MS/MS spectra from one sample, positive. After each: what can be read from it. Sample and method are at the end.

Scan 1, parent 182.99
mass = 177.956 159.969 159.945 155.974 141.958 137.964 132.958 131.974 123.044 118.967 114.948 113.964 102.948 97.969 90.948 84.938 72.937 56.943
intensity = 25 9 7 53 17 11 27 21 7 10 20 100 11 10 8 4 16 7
Likely inorganic or metal-containing ion. (p = 0.80). RT = 212 s

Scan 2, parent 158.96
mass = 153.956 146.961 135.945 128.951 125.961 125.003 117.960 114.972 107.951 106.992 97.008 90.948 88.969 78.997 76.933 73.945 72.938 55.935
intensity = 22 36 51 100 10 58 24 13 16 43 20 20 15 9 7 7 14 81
Likely inorganic or metal-containing ion. (p = 0.80). RT = 215 s

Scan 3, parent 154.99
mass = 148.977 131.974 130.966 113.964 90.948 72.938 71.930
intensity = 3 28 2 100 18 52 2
Likely inorganic or metal-containing ion. (p = 0.80). RT = 215 s

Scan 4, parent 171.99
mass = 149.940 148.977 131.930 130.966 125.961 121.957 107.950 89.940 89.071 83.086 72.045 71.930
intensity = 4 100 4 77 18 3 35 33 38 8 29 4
Likely inorganic or metal-containing ion. (p = 0.80). RT = 206 s

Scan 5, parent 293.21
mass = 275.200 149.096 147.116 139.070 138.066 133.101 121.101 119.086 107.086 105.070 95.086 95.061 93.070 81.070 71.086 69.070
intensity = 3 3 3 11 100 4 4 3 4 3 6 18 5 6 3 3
By mass alone: 138.066 C6H8N3O+, 95.086 C7H11+, 81.070 C6H9+. No formula scored well. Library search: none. RT = 209 s

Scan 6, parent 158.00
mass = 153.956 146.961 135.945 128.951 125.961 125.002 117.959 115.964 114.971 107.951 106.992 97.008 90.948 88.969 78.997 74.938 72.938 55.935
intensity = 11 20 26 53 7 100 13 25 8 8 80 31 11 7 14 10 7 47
Likely inorganic or metal-containing ion. (p = 0.80). RT = 207 s

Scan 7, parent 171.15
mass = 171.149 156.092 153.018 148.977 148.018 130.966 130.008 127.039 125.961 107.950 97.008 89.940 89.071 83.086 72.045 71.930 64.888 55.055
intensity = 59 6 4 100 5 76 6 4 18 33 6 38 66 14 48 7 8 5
By mass alone: 89.071 C3H9N2O+, 83.086 C6H11+, 72.045 C3H6NO+. No formula scored well. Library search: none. RT = 212 s

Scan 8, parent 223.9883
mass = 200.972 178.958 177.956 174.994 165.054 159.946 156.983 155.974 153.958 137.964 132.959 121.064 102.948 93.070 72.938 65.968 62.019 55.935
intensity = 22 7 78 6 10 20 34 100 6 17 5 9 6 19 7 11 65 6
Likely inorganic or metal-containing ion. (p = 0.80). RT = 213 s

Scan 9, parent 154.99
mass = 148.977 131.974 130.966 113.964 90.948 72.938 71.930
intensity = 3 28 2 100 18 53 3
Likely inorganic or metal-containing ion. (p = 0.80). RT = 212 s

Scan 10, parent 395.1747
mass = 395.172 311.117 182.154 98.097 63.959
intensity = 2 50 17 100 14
By mass alone: 98.097 C6H12N+. No formula scored well. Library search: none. RT = 208 s

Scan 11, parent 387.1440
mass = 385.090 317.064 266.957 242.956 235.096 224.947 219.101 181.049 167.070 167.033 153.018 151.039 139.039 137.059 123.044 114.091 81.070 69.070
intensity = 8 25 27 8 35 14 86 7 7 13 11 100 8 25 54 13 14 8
By mass alone: 151.039 C8H7O3+, 139.039 C7H7O3+, 123.044 C7H7O2+, 114.091 C6H12NO+, 81.070 C6H9+, 69.070 C5H9+. No formula scored well. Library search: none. RT = 213 s

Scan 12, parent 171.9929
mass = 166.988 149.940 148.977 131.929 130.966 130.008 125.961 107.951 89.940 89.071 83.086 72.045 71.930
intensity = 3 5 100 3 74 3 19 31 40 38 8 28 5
Likely inorganic or metal-containing ion. (p = 0.80). RT = 210 s

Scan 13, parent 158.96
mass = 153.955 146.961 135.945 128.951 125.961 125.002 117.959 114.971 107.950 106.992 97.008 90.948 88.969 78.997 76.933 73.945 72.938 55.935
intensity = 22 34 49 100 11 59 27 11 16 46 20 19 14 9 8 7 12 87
Likely inorganic or metal-containing ion. (p = 0.80). RT = 211 s

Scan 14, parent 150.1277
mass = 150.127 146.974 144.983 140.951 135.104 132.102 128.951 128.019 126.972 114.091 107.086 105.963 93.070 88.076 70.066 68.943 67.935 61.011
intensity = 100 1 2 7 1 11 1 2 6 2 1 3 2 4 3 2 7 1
By mass alone: 107.086 C8H11+, 93.070 C7H9+, 70.066 C4H8N+. Possible markers: 70.066 (proline immonium). No formula scored well. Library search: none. RT = 207 s

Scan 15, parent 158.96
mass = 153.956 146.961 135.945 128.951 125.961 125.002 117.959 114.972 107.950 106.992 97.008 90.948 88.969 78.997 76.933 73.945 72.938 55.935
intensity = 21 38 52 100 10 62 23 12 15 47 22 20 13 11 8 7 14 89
Likely inorganic or metal-containing ion. (p = 0.80). RT = 208 s

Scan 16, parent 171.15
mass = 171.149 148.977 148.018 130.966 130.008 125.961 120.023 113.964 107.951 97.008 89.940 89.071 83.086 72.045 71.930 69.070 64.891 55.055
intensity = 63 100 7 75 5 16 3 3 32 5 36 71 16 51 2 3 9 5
By mass alone: 89.071 C3H9N2O+, 83.086 C6H11+, 72.045 C3H6NO+. No formula scored well. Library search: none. RT = 207 s

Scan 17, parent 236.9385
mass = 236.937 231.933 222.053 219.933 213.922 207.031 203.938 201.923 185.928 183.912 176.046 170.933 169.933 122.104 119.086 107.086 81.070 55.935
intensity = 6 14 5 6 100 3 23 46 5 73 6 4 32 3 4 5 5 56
Likely inorganic or metal-containing ion. (p = 0.80). RT = 207 s

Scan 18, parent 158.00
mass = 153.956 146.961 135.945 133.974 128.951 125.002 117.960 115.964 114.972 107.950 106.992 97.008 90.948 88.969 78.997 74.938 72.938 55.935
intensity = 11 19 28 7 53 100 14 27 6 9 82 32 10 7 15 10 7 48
Likely inorganic or metal-containing ion. (p = 0.80). RT = 215 s

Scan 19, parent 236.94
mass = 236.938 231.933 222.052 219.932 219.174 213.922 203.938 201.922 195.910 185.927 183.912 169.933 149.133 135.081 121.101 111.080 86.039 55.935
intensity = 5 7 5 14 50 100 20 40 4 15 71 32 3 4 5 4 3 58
Likely inorganic or metal-containing ion. (p = 0.80). RT = 212 s

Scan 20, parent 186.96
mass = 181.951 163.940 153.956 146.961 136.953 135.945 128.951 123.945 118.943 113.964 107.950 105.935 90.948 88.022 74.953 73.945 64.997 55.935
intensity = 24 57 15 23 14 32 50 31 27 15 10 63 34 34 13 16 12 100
Likely inorganic or metal-containing ion. (p = 0.80). RT = 213 s

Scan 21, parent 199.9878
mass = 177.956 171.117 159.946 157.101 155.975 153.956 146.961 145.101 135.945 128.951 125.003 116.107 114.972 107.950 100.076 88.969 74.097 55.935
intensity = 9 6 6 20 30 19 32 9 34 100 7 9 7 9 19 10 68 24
Likely iron adduct ion: FeC5H8N2O3+. (p = 0.96). RT = 210 s

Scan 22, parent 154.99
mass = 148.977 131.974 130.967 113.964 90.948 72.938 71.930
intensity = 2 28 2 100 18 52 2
Likely inorganic or metal-containing ion. (p = 0.80). RT = 208 s

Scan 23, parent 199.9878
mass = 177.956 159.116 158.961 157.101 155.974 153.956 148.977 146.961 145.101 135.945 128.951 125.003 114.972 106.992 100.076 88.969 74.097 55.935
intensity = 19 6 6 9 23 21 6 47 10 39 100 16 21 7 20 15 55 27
Likely iron adduct ion: FeC5H8N2O3+. (p = 0.96). RT = 214 s

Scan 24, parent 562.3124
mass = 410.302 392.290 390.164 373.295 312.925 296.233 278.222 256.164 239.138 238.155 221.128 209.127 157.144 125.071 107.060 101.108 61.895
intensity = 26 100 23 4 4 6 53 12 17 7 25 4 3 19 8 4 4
By mass alone: 125.071 C6H9N2O+, 107.060 C6H7N2+. No formula scored well. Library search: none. RT = 213 s

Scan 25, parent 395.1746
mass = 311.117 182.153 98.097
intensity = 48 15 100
By mass alone: 98.097 C6H12N+. No formula scored well. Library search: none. RT = 212 s

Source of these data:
Sample origin: Euphorbiaceae
Instrument: Q-Exactive Plus
Preparation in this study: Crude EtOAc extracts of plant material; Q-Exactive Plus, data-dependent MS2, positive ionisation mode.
Run details: extract: ethyl acetate; setting: New Caledonia; method: Q-Exactive Plus, ddMS2, positive mode; material: plant crude extract
Data set: New Caledonian Euphorbiaceae part1
